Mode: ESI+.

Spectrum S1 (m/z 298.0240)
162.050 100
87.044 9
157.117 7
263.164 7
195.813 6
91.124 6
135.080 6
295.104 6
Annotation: No annotation. RT = 543 s Energy setting: 35.

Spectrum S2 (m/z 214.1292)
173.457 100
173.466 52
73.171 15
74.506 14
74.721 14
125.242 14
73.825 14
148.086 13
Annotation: Ion formula probably C8H16N5O2+. This scan alone may not settle the call. Some main peaks are unassigned, so the spectrum may be mixed. The spectrum may be mixed. RT = 568 s Energy setting: 35.

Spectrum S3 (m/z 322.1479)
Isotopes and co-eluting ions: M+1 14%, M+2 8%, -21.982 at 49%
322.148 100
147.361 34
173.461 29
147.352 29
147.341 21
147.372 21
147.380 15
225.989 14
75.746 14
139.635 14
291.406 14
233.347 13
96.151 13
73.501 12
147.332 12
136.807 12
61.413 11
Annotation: Ion formula probably C12H21N5NaO4+. This scan alone may not settle the call. Some main peaks are unassigned, so the spectrum may be mixed. RT = 583 s Energy setting: 35.

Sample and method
Organism: Homo sapiens
Mass spectrometer: Obitrap ID-X Tribrid
Study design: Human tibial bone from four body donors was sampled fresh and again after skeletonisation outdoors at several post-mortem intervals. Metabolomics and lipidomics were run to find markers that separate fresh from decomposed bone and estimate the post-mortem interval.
Method: HILIC, positive ESI, metabolomics
Material: tibial bone
Time: 2-10 days (fresh, pre-placement)
Clinical group: deceased body donor
Decomposition stage: Fresh
Title: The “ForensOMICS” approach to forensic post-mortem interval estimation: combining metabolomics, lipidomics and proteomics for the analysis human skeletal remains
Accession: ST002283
